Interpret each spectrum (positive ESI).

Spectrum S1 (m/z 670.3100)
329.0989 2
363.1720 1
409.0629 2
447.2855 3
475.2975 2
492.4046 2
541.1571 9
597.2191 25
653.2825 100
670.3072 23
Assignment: Neutral losses: NH3 to 653.2825. Formula candidates: C36H45N3NaO8+ 0.25. RT 220 s.

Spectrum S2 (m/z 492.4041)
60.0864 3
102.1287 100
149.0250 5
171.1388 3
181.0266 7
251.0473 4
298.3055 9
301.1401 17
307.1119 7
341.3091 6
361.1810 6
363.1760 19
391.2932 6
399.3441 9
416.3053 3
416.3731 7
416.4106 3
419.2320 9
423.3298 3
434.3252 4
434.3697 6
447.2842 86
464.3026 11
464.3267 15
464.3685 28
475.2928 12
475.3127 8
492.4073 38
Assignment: Ion formula probably C30H54NO4+. A better scan would help confirm this. Some main peaks are unassigned, so the spectrum may be mixed. RT 220 s.

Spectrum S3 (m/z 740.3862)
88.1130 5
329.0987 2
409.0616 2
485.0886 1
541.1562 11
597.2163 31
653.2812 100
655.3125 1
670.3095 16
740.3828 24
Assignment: Formula candidates: C37H58NO14+ 0.20. RT 221 s.

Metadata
Species: Mus musculus
Sex: male
Method: QTOF positive mode
Time: 1 year old
Material: retinal tissue
Title: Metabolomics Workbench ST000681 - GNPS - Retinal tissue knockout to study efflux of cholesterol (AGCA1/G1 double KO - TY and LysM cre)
